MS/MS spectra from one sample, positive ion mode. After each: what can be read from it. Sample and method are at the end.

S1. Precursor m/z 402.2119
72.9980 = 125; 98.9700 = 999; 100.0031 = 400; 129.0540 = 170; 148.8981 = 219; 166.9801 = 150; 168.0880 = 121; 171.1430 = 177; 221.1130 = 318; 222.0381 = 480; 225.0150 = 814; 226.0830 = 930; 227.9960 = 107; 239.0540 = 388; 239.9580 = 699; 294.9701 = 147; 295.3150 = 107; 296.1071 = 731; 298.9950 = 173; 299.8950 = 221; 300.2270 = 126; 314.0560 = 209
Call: Likely siloxane background ion. This scan alone may not settle the call. Estimated probability 0.93. Observed at 3160 s.

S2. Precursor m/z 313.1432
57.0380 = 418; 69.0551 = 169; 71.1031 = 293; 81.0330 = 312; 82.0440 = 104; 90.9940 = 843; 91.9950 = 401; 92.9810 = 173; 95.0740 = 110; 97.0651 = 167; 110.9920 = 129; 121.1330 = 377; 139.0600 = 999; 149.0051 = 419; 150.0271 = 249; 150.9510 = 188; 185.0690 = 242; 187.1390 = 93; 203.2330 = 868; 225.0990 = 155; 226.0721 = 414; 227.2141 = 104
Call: No confident match or formula. Observed at 3161 s.

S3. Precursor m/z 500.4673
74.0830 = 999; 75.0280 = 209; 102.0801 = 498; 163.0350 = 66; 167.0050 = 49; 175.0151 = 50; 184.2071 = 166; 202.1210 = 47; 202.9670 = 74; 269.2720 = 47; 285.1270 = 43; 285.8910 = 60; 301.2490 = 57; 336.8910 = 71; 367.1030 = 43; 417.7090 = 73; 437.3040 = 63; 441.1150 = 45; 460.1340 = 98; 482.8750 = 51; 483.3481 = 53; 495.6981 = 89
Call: Tentative composition C30H62NO4+. Much of the strong signal is not assigned to this ion. Observed at 3161 s.

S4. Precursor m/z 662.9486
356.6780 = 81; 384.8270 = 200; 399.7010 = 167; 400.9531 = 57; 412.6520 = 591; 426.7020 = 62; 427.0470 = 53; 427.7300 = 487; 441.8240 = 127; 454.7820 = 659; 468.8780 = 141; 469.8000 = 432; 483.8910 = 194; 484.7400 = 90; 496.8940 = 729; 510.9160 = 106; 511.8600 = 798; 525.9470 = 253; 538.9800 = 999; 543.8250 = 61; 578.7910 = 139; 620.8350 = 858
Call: Likely inorganic or metal-containing ion. Estimated probability 0.65. Observed at 3161 s.

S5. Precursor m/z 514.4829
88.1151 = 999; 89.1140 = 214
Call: Tentative composition C31H64NO4+. This scan alone may not settle the call. Much of the strong signal is not assigned to this ion. Observed at 3161 s.

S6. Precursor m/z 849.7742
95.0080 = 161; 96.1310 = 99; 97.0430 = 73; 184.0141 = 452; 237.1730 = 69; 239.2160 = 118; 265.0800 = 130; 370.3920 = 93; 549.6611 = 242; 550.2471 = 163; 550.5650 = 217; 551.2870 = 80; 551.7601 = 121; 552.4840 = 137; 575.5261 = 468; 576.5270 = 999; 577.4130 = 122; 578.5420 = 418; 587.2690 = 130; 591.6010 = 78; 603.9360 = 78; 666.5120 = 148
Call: Tentative composition C53H102NO6+. What was isolated is the M+1 isotope of that ion. Observed at 3162 s.

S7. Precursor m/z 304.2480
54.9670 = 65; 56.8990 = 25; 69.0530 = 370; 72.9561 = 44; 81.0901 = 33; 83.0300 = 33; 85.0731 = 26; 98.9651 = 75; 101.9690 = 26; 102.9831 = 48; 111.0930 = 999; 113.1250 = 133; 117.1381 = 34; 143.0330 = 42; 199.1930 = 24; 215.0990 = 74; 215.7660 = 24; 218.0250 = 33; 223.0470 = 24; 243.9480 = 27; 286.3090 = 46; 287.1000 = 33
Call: Tentative composition C16H34NO4+. This ion alone may not settle the call. Much of the strong signal is not assigned to this ion. Observed at 3162 s.

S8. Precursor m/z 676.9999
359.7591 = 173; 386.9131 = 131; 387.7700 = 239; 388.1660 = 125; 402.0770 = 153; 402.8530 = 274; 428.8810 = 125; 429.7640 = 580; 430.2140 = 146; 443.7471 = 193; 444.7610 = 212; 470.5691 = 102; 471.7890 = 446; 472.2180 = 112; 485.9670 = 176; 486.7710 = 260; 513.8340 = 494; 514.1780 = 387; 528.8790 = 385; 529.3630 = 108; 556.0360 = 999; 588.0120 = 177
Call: Likely inorganic or metal-containing ion. Estimated probability 0.65. Observed at 3162 s.

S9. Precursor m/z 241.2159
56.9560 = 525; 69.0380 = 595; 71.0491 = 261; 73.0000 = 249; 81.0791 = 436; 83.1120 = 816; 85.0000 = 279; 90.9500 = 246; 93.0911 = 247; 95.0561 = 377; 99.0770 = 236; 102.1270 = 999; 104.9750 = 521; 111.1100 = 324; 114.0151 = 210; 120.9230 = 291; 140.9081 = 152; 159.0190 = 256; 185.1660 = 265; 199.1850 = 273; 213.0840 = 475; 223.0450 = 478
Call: No annotation. Observed at 3162 s.

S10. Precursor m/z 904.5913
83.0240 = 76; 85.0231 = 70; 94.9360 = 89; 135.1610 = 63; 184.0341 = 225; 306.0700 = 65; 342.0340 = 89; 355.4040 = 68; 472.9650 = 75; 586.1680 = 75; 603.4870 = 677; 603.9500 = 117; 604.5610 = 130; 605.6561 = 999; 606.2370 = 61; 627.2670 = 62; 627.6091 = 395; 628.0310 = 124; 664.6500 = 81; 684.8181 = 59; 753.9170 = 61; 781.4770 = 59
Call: Tentative composition C47H87NO13P+. Observed at 3162 s.

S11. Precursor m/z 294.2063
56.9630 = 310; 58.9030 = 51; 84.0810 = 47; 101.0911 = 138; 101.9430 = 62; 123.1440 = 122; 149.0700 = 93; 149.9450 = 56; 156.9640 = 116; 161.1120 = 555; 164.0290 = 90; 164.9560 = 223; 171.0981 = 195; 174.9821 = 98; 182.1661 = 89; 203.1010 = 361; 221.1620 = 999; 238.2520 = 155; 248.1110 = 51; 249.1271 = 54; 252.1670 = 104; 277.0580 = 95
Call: Tentative composition C17H28NO3+. Much of the strong signal is not assigned to this ion. Observed at 3163 s.

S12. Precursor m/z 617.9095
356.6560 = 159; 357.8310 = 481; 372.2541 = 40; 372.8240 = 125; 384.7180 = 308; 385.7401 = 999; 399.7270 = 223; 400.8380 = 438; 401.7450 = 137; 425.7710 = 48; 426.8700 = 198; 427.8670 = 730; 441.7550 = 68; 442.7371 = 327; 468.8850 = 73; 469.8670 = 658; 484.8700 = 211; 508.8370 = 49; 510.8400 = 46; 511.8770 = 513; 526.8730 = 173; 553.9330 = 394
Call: Likely inorganic or metal-containing ion. Estimated probability 0.65. Observed at 3164 s.

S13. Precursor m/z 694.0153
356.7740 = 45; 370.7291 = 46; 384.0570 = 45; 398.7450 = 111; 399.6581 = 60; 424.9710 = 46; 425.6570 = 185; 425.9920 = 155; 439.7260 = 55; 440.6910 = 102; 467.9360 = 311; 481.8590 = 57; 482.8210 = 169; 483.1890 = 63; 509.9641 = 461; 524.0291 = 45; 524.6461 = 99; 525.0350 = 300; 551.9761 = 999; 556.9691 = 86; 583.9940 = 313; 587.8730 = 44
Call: Likely inorganic or metal-containing ion. Estimated probability 0.65. Observed at 3164 s.

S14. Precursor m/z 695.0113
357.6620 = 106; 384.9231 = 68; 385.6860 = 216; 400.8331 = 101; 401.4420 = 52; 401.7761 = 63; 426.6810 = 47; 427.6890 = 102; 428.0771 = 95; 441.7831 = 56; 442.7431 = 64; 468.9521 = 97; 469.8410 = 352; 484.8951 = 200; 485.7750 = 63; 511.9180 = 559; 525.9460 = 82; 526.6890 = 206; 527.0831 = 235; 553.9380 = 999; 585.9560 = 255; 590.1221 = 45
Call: Likely inorganic or metal-containing ion. Estimated probability 0.65. Observed at 3164 s.

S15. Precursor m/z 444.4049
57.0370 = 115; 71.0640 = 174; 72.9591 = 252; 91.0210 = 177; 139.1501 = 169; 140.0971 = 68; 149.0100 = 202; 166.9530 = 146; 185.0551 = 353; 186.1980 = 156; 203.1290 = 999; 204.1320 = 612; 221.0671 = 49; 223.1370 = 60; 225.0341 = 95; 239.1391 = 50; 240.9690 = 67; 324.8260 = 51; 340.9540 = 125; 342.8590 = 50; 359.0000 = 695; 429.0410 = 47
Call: Tentative composition C26H54NO4+. Much of the strong signal is not assigned to this ion. Observed at 3164 s.

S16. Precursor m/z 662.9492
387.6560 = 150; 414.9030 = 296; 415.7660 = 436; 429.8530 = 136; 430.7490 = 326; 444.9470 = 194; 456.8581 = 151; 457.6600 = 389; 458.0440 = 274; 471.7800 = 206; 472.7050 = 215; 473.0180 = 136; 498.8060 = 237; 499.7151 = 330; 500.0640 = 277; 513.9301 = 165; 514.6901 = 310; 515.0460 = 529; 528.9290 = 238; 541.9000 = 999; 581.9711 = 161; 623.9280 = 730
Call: Likely inorganic or metal-containing ion. Estimated probability 0.65. Observed at 3164 s.

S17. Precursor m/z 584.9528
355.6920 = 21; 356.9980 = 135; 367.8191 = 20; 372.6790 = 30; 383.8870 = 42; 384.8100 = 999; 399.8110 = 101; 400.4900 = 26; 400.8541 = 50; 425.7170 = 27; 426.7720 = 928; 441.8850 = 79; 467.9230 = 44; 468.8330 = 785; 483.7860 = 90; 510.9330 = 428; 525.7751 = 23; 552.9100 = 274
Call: Likely inorganic or metal-containing ion. Estimated probability 0.65. Observed at 3164 s.

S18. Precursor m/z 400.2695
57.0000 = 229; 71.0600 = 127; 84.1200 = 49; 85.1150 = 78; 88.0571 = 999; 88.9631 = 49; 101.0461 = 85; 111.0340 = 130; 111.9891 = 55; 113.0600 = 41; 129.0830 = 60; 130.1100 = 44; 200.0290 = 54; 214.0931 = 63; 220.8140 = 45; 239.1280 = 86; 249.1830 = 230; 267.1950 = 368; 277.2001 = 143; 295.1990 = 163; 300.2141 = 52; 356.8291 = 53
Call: The ion is C21H38NO6+. Much of the strong signal is not assigned to this ion. Observed at 3164 s.

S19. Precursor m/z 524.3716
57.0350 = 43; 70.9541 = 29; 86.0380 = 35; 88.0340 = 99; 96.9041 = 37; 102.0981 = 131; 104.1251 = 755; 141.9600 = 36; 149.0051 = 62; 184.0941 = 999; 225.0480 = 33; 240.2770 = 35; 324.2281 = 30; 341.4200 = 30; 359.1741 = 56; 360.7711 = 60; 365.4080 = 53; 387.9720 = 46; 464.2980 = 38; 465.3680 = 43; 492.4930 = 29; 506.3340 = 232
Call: Tentative composition C26H55NO7P+. This scan alone may not settle the call. Observed at 3164 s.

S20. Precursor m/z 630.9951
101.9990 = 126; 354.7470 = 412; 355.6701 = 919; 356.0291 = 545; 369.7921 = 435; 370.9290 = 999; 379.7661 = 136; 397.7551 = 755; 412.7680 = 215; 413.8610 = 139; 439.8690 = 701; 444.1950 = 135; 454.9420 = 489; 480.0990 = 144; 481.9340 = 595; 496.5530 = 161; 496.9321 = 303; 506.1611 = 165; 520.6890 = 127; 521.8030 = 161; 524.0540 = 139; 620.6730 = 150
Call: Likely inorganic or metal-containing ion. Estimated probability 0.65. Observed at 3165 s.

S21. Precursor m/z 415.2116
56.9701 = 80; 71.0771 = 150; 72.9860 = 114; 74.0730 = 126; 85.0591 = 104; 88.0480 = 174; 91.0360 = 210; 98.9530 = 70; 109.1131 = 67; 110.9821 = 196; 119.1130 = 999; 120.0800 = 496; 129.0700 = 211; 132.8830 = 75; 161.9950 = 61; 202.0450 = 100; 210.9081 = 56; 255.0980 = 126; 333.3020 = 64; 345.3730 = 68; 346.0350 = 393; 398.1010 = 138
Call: No annotation. Observed at 3165 s.

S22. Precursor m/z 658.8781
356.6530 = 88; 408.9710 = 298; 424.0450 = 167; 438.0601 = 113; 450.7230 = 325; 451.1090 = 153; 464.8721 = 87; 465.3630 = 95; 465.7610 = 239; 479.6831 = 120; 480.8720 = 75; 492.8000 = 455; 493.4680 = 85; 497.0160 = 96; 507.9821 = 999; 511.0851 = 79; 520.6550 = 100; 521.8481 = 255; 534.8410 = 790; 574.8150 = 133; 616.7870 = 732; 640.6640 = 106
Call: Likely inorganic or metal-containing ion. Estimated probability 0.65. Observed at 3166 s.

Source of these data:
Species: Homo sapiens
MS platform: Orbitrap Eclipse
Method: MS/MS in quadrupole linear ion trap
Material: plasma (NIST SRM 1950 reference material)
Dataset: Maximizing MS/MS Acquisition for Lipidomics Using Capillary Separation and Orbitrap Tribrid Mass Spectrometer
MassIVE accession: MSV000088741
